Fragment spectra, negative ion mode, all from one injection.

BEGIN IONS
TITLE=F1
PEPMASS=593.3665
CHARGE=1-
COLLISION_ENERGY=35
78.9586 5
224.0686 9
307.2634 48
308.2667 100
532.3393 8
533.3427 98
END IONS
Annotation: Ion formula C29H55NO9P-; adduct and structure open. The selected precursor is its M+1 isotope peak. RT = 690 s

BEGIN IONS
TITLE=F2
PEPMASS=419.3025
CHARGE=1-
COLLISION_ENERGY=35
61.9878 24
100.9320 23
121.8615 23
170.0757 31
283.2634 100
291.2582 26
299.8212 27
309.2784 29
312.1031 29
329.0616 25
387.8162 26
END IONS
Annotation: Tentative composition C22H43O7-. A better scan would help confirm this. RT = 690 s

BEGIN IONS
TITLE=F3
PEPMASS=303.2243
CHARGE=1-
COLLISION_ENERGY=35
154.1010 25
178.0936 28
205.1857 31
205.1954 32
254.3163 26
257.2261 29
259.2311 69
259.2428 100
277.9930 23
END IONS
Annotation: Tentative composition C20H29O2-. The selected precursor is its M+2 isotope peak. The spectrum may be mixed. RT = 690 s

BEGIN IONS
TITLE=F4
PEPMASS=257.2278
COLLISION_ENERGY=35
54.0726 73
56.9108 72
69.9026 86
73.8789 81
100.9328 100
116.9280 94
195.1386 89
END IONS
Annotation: Ion formula C19H29-; adduct and structure open. May be an in-source fragment. Some main peaks are unassigned, so the spectrum may be mixed. RT = 690 s

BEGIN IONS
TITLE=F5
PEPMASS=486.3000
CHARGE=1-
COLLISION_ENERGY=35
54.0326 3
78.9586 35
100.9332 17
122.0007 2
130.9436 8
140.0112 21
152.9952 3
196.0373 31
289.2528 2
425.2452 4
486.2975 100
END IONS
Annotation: Tentatively the lipid LPE O-20:4 (C25H46NO6P, [M-H]-). RT = 690 s.
Peak formulas, by exact mass: 78.9586 = O3P-; 122.0007 = C2H5NO3P-; 140.0112 = C2H7NO4P-; 152.9952 = C3H6O5P-; 196.0373 = C5H11NO5P-; 289.2528 = C20H33O-; 425.2452 = C23H38O5P- (C2H7NO lost); 486.2975 = precursor

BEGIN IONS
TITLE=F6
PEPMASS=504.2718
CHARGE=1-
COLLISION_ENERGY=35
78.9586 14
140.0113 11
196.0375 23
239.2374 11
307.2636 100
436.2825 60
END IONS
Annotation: Likely the lipid LPE O-16:1 (C21H44NO6P, [M-H+HCOONa]-). This ion alone may not settle the call. The spectrum may be mixed. RT = 691 s.
Peak formulas, by exact mass: 78.9586 = O3P-; 239.2374 = C16H31O-; 307.2636 = C20H35O2-; 436.2825 = C21H43NO6P- (CHNaO2 lost)

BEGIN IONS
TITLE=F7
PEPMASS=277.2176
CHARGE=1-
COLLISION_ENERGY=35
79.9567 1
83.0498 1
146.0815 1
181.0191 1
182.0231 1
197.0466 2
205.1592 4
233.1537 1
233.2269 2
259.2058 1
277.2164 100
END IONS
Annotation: Ion C18H29O2-, likely [M-H]- of C18H30O2; structure open. Likely class: Fatty Acyls. RT = 692 s.
Peak formulas, by exact mass: 83.0498 = C5H7O-; 205.1592 = C14H21O- (C4H8O lost); 233.1537 = C15H21O2- (C3H8 lost); 233.2269 = C17H29- (CO2 lost); 259.2058 = C18H27O- (H2O lost); 277.2164 = precursor

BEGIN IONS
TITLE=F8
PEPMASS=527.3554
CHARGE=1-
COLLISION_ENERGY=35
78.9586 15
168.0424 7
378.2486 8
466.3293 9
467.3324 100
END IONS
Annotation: Ion formula C25H53NO8P-; adduct and structure open. The selected precursor is its M+1 isotope peak. RT = 692 s

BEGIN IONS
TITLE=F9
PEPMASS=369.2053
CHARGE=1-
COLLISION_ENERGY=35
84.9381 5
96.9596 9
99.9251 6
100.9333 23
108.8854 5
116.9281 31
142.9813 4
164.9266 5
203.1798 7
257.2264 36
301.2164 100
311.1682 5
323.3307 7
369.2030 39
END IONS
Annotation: Tentatively the lipid FA 20:5 (C20H30O2, [M-H+HCOONa]-). This ion alone may not settle the call. RT = 692 s.
Peak formulas, by exact mass: 203.1798 = C15H23-; 257.2264 = C19H29-; 301.2164 = C20H29O2- (CHNaO2 lost); 369.2030 = precursor

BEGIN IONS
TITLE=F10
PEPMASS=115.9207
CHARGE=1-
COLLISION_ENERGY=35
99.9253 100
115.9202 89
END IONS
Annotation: Likely inorganic or metal-containing ion. A better scan would help confirm this. RT = 693 s

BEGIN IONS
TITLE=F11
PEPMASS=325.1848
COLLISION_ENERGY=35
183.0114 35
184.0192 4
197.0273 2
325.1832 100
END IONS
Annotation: [M-H]- of C18H30O3S; a weak lead is 4-dodecan-6-ylbenzenesulfonic acid, CCCCCCC(CCCCC)c1ccc(S(=O)(=O)O)cc1 or something close to it. Likely class: Benzene and substituted derivatives. RT = 693 s.
Chance of each structure for C18H30O3S [M-H]-: 4-dodecan-3-ylbenzenesulfonic acid, CCCCCCCCCC(CC)c1ccc(S(=O)(=O)O)cc1: 30%; 4-dodecan-2-ylbenzenesulfonic acid, CCCCCCCCCCC(C)c1ccc(S(=O)(=O)O)cc1: 9%; 4-dodecan-6-ylbenzenesulfonic acid, CCCCCCC(CCCCC)c1ccc(S(=O)(=O)O)cc1: 3%; 4-(4,6,8-trimethylnonan-3-yl)benzenesulfonic acid, CCC(c1ccc(S(=O)(=O)O)cc1)C(C)CC(C)CC(C)C: 3%; something else: 55%
Peak formulas, by exact mass: 183.0114 = C8H7O3S-; 184.0192 = C8H8O3S-•; 197.0273 = C9H9O3S-; 325.1832 = precursor

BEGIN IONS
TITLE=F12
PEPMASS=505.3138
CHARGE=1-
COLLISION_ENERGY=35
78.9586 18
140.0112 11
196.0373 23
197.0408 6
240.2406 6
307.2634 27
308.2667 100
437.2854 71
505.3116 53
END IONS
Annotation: Ion formula C25H47NO7P-; adduct and structure open. The selected precursor is its M+1 isotope peak. RT = 694 s

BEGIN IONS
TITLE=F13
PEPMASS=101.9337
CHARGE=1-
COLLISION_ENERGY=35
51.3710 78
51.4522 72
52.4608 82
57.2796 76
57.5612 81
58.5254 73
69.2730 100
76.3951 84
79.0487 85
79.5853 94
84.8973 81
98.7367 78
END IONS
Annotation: Likely inorganic or metal-containing ion. A better scan would help confirm this. RT = 696 s

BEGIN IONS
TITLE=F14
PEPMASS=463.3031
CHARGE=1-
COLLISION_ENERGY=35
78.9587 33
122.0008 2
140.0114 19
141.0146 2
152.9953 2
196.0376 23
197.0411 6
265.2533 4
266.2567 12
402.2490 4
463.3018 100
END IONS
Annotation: Ion formula C23H45NO6P-; adduct and structure open. The selected precursor is its M+1 isotope peak. RT = 696 s

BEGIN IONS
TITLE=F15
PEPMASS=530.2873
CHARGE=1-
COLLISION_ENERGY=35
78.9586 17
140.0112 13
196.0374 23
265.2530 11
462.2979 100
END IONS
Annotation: Likely the lipid LPE O-18:2 (C23H46NO6P, [M-H+HCOONa]-). This ion alone may not settle the call. RT = 697 s.
Peak formulas, by exact mass: 78.9586 = O3P-; 265.2530 = C18H33O-; 462.2979 = C23H45NO6P- (CHNaO2 lost)

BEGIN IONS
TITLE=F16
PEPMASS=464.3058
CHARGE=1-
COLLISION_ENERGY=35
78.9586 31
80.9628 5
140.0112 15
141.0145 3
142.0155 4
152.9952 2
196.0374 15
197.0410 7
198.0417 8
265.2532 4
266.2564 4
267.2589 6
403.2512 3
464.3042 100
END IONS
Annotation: Tentative composition C23H45NO6P-. The selected precursor is its M+2 isotope peak. RT = 697 s

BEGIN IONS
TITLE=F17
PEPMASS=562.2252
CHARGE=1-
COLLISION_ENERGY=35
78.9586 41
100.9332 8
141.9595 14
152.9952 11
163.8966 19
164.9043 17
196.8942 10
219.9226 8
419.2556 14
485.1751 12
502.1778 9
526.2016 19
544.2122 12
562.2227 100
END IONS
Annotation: Mass differences fit H2O to 544.2122, 2 H2O to 526.2016. No formula scored well. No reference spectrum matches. RT = 699 s

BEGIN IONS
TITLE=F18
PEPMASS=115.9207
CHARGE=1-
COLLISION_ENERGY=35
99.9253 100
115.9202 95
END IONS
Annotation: Likely inorganic or metal-containing ion. A better scan would help confirm this. RT = 699 s

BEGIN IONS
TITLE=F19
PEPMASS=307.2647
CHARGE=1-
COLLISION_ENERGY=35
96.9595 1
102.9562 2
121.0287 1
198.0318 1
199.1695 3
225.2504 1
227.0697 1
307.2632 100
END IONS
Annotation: Tentatively the lipid FA 20:2 (C20H36O2, [M-H]-). RT = 702 s

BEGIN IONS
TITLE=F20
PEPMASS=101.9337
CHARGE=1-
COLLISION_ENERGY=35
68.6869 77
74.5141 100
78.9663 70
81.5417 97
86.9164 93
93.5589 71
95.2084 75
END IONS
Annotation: Likely inorganic or metal-containing ion. A better scan would help confirm this. RT = 702 s

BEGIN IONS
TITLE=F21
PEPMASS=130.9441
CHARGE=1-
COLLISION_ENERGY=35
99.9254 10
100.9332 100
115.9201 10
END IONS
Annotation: Likely inorganic or metal-containing ion. RT = 703 s

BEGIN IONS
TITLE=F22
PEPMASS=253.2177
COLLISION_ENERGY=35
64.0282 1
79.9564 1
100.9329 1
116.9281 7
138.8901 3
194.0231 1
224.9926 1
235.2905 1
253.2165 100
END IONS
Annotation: Tentative composition C16H29O2-. RT = 704 s

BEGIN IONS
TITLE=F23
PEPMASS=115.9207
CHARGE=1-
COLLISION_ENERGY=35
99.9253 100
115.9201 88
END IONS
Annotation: Likely inorganic or metal-containing ion. A better scan would help confirm this. RT = 705 s

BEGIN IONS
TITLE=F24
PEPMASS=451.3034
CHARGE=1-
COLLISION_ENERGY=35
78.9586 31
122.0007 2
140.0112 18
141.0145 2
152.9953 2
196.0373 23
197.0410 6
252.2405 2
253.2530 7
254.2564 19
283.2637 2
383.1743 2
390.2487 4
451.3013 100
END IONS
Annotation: Ion formula C22H45NO6P-; adduct and structure open. The selected precursor is its M+1 isotope peak. RT = 705 s

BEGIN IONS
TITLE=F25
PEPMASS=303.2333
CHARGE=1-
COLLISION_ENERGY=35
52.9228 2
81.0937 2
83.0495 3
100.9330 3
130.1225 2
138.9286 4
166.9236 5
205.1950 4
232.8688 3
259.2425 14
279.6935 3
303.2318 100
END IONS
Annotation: Ion C20H31O2-, likely [M-H]- of C20H32O2; structure open. RT = 706 s

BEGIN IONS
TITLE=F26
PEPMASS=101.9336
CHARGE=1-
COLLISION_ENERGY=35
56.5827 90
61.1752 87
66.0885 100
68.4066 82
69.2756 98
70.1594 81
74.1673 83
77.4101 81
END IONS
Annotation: Likely inorganic or metal-containing ion. A better scan would help confirm this. RT = 708 s

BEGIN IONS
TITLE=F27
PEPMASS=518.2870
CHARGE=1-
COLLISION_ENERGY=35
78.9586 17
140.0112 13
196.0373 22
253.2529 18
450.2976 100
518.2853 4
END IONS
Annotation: Likely the lipid LPE O-17:1 (C22H46NO6P, [M-H+HCOONa]-). This ion alone may not settle the call. RT = 708 s.
Peak formulas, by exact mass: 78.9586 = O3P-; 253.2529 = C17H33O-; 450.2976 = C22H45NO6P- (CHNaO2 lost); 518.2853 = precursor

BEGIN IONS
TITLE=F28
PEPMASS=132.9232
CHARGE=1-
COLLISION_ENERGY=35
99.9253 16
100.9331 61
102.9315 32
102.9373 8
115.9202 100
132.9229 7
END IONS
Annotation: Likely inorganic or metal-containing ion. RT = 709 s

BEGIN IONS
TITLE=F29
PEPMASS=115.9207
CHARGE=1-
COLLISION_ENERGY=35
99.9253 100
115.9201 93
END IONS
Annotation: Likely inorganic or metal-containing ion. A better scan would help confirm this. RT = 710 s

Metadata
Species: Homo sapiens
Acquired on: Thermo Fusion Tribrid Orbitrap
Clinical group: non-IBD control
Material: colon biopsy
Treatment: none (non-IBD control)
Run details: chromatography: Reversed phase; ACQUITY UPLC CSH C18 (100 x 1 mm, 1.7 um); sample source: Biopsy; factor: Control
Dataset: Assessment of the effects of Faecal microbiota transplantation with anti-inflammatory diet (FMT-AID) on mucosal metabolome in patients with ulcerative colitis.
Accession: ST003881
